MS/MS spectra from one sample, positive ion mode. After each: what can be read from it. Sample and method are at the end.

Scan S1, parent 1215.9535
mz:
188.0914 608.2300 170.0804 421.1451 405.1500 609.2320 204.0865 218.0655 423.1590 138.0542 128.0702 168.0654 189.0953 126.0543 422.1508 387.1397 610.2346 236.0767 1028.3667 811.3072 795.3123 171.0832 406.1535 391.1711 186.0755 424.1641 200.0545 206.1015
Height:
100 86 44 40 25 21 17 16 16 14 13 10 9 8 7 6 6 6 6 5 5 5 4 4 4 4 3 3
Low-mass fragments fit 168.0654 C8H10NO3+, 128.0702 C6H10NO2+. Formula: undetermined. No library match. Elutes at 2.8 min.

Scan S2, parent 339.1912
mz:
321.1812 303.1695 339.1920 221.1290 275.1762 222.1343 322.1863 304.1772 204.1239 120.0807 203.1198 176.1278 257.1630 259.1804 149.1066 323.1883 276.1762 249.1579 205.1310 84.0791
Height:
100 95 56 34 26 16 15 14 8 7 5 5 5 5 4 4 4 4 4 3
Mass differences fit 2 H2O to 303.1695. Low-mass fragments fit 120.0807 C8H10N+. Formula: undetermined. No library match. Elutes at 2.8 min.

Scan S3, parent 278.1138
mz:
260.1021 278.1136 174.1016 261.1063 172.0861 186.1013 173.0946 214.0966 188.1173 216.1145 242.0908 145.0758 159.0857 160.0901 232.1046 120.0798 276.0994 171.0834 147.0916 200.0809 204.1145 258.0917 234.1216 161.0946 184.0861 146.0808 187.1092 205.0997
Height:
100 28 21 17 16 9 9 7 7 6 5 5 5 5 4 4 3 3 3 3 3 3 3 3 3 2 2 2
Ion C13H16N3O4+, likely [M+H]+ of C13H15N3O4; structure open. Elutes at 1.0 min.
Peaks:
m/z 145.0758 C9H9N2+
m/z 172.0861 C10H10N3+
m/z 174.1016 C10H12N3+
m/z 186.1013 C11H12N3+ loss of C2H4O4
m/z 188.1173 C11H14N3+ loss of C2H2O4
m/z 214.0966 C12H12N3O+ loss of CH2O2 + H2O
m/z 260.1021 C13H14N3O3+ loss of H2O
m/z 278.1136 precursor

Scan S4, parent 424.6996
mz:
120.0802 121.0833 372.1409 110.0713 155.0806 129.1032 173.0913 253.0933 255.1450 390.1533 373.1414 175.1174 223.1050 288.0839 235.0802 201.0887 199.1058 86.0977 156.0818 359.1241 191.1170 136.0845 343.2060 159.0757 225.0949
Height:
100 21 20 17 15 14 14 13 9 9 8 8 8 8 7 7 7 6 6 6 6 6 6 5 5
Low-mass fragments fit 173.0913 C7H13N2O3+, 159.0757 C6H11N2O3+, 120.0802 C8H10N+, 110.0713 C5H8N3+. Formula: undetermined. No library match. Elutes at 1.4 min.

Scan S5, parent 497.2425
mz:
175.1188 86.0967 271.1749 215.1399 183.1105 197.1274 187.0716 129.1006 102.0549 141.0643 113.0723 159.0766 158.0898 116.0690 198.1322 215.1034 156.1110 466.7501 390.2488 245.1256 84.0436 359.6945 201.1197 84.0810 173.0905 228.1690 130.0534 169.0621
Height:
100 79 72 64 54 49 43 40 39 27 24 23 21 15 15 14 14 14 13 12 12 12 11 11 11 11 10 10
Low-mass fragments fit 159.0766 C6H11N2O3+, 102.0549 C4H8NO2+, 86.0967 C5H12N+, 84.0810 C5H10N+, 84.0436 C4H6NO+. Formula: undetermined. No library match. Elutes at 2.9 min.

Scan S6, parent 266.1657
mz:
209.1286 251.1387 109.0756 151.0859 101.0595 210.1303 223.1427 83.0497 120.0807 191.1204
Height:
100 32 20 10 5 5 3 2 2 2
Low-mass fragments fit 109.0756 C6H9N2+. Formula: undetermined. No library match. Elutes at 0.9 min.

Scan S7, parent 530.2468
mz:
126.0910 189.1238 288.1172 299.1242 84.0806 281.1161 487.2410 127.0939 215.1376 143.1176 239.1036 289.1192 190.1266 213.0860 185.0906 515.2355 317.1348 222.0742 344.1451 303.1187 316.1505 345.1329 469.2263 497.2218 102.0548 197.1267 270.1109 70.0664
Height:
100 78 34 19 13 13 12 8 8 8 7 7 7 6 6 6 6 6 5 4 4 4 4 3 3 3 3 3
Ion C22H36N5O10+, likely [M+H]+ of C22H35N5O10; structure open. A better scan would help confirm this. Elutes at 1.4 min.
Ranked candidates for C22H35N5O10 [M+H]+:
CCC(C)C(NC(=O)C(N)CCC(=O)O)C(=O)N1CCCC1C(=O)NC(CC(=O)O)C(=O)NCC(=O)O (in silico) 0.06
CC(C)CC(NC(=O)C(N)CCC(=O)O)C(=O)N1CCCC1C(=O)NC(CC(=O)O)C(=O)NCC(=O)O (in silico) 0.04
not listed 0.90
Peaks:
m/z 84.0806 C5H10N+
m/z 126.0910 C7H12NO+
m/z 143.1176 C7H15N2O+
m/z 189.1238 C8H17N2O3+
m/z 213.0860 C9H13N2O4+
m/z 215.1376 C10H19N2O3+
m/z 281.1161 C18H17O3+
m/z 288.1172 C11H18N3O6+
m/z 299.1242 C13H19N2O6+
m/z 303.1187 C12H19N2O7+
m/z 317.1348 C13H21N2O7+
m/z 344.1451 C14H22N3O7+

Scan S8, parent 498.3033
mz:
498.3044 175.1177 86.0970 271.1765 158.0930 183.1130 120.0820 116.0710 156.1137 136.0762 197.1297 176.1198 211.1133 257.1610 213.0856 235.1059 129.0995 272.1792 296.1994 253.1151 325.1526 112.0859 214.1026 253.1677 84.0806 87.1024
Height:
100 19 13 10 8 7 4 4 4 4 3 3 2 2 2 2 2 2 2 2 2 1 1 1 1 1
Low-mass fragments fit 116.0710 C5H10NO2+, 84.0806 C5H10N+. Formula: undetermined. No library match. Elutes at 2.9 min.

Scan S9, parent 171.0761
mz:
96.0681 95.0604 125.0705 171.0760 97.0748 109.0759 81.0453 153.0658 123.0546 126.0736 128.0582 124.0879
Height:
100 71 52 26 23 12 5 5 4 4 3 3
[M+H]+ of C7H10N2O3; best candidate, uncertain: 1-methyl-5-imidazolelactic acid, Cn1cncc1CC(O)C(=O)O. Elutes at 0.3 min.
Ranked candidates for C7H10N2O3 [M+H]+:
1-methyl-5-imidazolelactic acid, Cn1cncc1CC(O)C(=O)O 0.63
2-hydroxy-3-(1-methylimidazol-4-yl)propanoic acid, Cn1cnc(CC(O)C(=O)O)c1 0.07
not listed 0.30
Peaks:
m/z 81.0453 C4H5N2+ loss of C3H6O3
m/z 95.0604 C5H7N2+ loss of C2H4O3
m/z 109.0759 C6H9N2+ loss of CH2O3
m/z 123.0546 C6H7N2O+ loss of CH4O2
m/z 125.0705 C6H9N2O+ loss of CH2O2
m/z 153.0658 C7H9N2O2+ loss of H2O
m/z 171.0760 precursor

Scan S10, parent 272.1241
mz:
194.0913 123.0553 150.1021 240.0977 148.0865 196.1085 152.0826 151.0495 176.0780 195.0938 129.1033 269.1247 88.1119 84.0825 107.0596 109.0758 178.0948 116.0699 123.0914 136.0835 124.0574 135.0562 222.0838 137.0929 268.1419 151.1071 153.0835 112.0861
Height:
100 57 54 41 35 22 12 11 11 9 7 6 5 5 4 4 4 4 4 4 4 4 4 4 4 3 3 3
Tentative composition C11H18N3O5+. Elutes at 0.4 min.
Ranked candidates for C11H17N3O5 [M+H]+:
COC(C)C(NC(Cc1cnc[nH]1)C(=O)O)C(=O)O (in silico) 0.14
not listed 0.86
Peaks:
m/z 88.1119 C5H14N+
m/z 107.0596 C6H7N2+
m/z 109.0758 C6H9N2+
m/z 116.0699 C5H10NO2+
m/z 123.0553 C6H7N2O+
m/z 123.0914 C7H11N2+
m/z 148.0865 C8H10N3+
m/z 150.1021 C8H12N3+
m/z 151.0495 C7H7N2O2+
m/z 152.0826 C9H12O2+•
m/z 194.0913 C9H12N3O2+ loss of C2H6O3
m/z 196.1085 C9H14N3O2+ loss of C2H4O3
m/z 240.0977 C10H14N3O4+ loss of CH4O

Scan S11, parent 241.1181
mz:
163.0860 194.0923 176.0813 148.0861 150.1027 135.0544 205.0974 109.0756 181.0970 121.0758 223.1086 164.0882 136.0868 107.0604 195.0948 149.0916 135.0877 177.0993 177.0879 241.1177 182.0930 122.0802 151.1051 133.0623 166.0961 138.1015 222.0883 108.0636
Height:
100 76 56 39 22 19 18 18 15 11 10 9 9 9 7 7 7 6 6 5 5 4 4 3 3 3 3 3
Mass differences fit 2 H2O to 205.0974, C2H4O2 to 181.0970, C5H8O4 to 109.0756. Low-mass fragments fit 148.0861 C8H10N3+, 136.0868 C7H10N3+, 121.0758 C7H9N2+, 109.0756 C6H9N2+, 107.0604 C6H7N2+. Formula: undetermined. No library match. Elutes at 0.5 min.

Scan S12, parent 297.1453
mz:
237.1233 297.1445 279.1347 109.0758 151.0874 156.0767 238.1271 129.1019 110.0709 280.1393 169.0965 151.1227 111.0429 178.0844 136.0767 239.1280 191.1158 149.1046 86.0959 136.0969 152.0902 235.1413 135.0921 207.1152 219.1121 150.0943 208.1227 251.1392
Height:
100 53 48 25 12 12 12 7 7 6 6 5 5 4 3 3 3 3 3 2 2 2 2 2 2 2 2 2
Ion C14H21N2O5+, likely [M+H]+ of C14H20N2O5; structure open. Elutes at 0.6 min.
Peaks:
m/z 109.0758 C6H9N2+
m/z 111.0429 C6H7O2+
m/z 129.1019 C6H13N2O+
m/z 151.1227 C9H15N2+
m/z 169.0965 C8H13N2O2+
m/z 237.1233 C12H17N2O3+ loss of C2H4O2
m/z 297.1445 precursor

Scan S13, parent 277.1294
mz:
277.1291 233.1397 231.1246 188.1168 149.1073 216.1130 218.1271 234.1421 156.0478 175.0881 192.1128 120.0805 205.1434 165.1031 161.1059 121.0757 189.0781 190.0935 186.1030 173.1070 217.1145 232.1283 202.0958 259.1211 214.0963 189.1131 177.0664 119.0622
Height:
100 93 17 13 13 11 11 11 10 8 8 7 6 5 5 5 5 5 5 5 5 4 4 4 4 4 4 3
Mass differences fit CO2 to 233.1397. Ranked ion formulas (unconfirmed): C13H17N4O3+ 0.82. Top candidate: [M+H]+ of C13H16N4O3. Assuming C13H17N4O3+: main product ions: 233.1397 C12H17N4O+, 216.1130 C12H14N3O+, 214.0963 C12H12N3O+, 205.1434 C11H17N4+, 192.1128 C10H14N3O+, 186.1030 C11H12N3+, 173.1070 C11H13N2+, 149.1073 C9H13N2+, 121.0757 C7H9N2+, 120.0805 C8H10N+. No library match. Elutes at 0.6 min.

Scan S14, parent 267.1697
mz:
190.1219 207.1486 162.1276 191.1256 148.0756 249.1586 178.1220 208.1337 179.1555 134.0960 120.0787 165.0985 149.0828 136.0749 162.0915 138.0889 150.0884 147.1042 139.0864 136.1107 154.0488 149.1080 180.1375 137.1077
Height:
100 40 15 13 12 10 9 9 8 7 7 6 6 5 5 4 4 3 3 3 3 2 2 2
Mass differences fit H2O to 249.1586, C2H4O2 to 207.1486. Ranked ion formulas (unconfirmed): C14H23N2O3+ 0.76. Assuming C14H23N2O3+: fragment formulas: 249.1586 C14H21N2O2+, 208.1337 C12H18NO2+, 207.1486 C12H19N2O+, 190.1219 C12H16NO+, 178.1220 C11H16NO+, 162.1276 C11H16N+, 162.0915 C10H12NO+, 148.0756 C9H10NO+, 136.0749 C8H10NO+, 134.0960 C9H12N+. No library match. Elutes at 2.9 min.

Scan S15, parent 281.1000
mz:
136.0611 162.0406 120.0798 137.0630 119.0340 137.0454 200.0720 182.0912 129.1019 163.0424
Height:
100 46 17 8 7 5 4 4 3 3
[M+H]+ of C10H12N6O4; best candidate, uncertain: 3-hydroxy-2-(7H-purin-6-ylcarbamoylamino)butanoic acid, CC(O)C(NC(=O)Nc1ncnc2nc[nH]c12)C(=O)O. Elutes at 1.0 min.
Ranked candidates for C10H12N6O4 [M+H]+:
3-hydroxy-2-(7H-purin-6-ylcarbamoylamino)butanoic acid, CC(O)C(NC(=O)Nc1ncnc2nc[nH]c12)C(=O)O 0.63
not listed 0.37
Peaks:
m/z 137.0454 C5H5N4O+
m/z 162.0406 C6H4N5O+

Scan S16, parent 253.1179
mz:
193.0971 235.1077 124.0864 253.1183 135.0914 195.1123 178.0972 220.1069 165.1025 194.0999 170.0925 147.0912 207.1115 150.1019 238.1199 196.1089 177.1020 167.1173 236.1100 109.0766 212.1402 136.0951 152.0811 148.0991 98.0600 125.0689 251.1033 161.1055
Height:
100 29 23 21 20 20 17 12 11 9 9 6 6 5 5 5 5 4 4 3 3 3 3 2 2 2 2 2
Ion C12H17N2O4+, likely [M+H]+ of C12H16N2O4; structure open. Elutes at 0.4 min.
Ranked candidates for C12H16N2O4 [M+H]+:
3-ethyl-2,5-pyrazinedipropanoic acid, CCc1nc(CCC(=O)O)cnc1CCC(=O)O 0.10
not listed 0.90
Peaks:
m/z 135.0914 C8H11N2+
m/z 147.0912 C9H11N2+
m/z 165.1025 C9H13N2O+ loss of C3H4O3
m/z 177.1020 C10H13N2O+ loss of C2H4O3
m/z 193.0971 C10H13N2O2+ loss of C2H4O2
m/z 195.1123 C10H15N2O2+ loss of C2H2O2
m/z 207.1115 C11H15N2O2+ loss of CH2O2
m/z 235.1077 C12H15N2O3+ loss of H2O
m/z 253.1183 precursor

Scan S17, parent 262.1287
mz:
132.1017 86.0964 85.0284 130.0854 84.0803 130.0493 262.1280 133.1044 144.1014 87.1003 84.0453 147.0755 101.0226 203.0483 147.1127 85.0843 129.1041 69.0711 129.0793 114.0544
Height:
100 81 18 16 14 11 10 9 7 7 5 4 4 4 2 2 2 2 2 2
Tentative composition C11H20NO6+. Elutes at 0.3 min.
Peaks:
m/z 84.0803 C5H10N+
m/z 85.0284 C4H5O2+
m/z 86.0964 C5H12N+
m/z 130.0493 C5H8NO3+
m/z 130.0854 C6H12NO2+
m/z 132.1017 C6H14NO2+
m/z 144.1014 C7H14NO2+
m/z 262.1280 precursor

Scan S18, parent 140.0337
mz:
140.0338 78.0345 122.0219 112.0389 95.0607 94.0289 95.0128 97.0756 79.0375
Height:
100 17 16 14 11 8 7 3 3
Tentative composition C6H6NO3+. A better scan would help confirm this. Elutes at 0.4 min.
Peaks:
m/z 78.0345 C5H4N+ loss of CH2O3
m/z 94.0289 C5H4NO+ loss of CH2O2
m/z 95.0128 C5H3O2+ loss of CH3NO
m/z 112.0389 C5H6NO2+ loss of CO
m/z 140.0338 precursor

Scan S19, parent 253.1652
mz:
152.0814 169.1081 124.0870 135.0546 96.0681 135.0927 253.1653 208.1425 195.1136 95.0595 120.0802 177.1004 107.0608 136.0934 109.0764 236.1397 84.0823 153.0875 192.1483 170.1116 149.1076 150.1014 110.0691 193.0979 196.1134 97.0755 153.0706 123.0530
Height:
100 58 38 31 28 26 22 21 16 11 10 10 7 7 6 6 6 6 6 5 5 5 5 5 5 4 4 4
Mass differences fit CH3NO to 208.1425. Ranked ion formulas (unconfirmed): C12H21N4O2+ 0.55. Assuming C12H21N4O2+: assigned ions: 236.1397 C12H18N3O2+, 192.1483 C11H18N3+, 169.1081 C7H13N4O+, 152.0814 C7H10N3O+, 150.1014 C8H12N3+, 149.1076 C9H13N2+, 135.0546 C7H7N2O+, 124.0870 C6H10N3+, 120.0802 C8H10N+, 109.0764 C6H9N2+, 107.0608 C6H7N2+, 97.0755 C5H9N2+, 95.0595 C5H7N2+. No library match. Elutes at 0.4 min.

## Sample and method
Source given for the study: food metagenome
MS platform: maXis
Run details: method: C18 reversed-phase UHPLC, maXis Impact, positive mode; extract: ethanol; material: turkey
Data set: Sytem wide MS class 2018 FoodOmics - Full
